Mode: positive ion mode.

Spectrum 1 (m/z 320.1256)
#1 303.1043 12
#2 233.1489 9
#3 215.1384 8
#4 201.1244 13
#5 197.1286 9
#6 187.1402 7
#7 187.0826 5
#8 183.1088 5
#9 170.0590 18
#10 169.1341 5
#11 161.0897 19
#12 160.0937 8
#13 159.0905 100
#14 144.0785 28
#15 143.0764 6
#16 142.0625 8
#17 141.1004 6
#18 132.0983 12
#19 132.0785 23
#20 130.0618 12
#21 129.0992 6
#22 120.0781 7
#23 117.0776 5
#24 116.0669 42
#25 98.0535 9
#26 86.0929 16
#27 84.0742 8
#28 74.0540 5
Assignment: Composition C15H18N3O5+; not identified further. Elutes at 1.4 min.

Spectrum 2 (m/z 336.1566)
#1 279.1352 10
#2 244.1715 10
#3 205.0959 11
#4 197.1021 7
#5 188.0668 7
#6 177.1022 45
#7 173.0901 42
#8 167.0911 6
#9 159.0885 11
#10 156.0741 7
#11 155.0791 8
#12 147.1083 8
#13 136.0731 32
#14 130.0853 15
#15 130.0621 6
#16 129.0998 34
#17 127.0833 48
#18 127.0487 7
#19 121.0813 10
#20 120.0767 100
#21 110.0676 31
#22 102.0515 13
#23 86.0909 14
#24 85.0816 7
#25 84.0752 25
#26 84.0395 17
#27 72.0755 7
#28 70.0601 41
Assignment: Ion formula probably C16H22N3O5+. Elutes at 1.5 min.

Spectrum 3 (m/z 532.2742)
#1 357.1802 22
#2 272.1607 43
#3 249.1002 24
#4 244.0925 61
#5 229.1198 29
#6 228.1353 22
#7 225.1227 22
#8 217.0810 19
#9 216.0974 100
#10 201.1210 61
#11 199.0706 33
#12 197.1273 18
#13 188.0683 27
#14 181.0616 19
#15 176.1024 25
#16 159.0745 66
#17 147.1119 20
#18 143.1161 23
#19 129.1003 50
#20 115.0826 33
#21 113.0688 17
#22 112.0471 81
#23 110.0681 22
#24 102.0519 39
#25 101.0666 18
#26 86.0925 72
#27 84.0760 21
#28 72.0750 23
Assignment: By mass alone: 147.1119 C6H15N2O2+. No formula scored well. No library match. Elutes at 1.5 min.

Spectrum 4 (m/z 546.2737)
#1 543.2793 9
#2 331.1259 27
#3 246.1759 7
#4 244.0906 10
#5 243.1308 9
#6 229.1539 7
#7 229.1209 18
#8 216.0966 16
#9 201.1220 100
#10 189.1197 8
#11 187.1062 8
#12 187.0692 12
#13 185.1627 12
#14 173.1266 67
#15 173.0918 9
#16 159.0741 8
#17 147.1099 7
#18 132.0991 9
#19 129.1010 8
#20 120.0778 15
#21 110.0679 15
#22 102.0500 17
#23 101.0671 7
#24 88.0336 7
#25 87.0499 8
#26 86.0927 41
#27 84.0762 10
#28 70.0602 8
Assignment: By mass alone: 173.0918 C7H13N2O3+. No formula scored well. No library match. Elutes at 3.8 min.

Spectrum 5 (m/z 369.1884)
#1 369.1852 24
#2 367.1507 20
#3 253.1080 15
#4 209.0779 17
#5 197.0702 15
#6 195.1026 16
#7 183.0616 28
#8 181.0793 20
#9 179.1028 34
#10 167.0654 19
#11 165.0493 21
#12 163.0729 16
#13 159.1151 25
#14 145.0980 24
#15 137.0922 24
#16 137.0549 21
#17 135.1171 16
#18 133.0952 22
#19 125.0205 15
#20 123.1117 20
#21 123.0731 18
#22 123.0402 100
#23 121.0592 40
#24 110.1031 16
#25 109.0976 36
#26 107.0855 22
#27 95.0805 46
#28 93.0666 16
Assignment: By mass alone: 135.1171 C10H15+, 107.0855 C8H11+. No formula scored well. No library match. Elutes at 10.4 min.

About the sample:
Organism or sample type: Homo sapiens
Instrument: maXis
Study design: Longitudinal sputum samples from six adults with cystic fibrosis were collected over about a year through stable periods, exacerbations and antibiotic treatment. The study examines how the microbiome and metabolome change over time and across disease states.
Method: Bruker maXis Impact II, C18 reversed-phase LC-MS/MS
Extract: ethyl acetate and methanol
Material: sputum
Clinical group: cystic fibrosis
Dataset: Longitudinal CF Sputum Samples
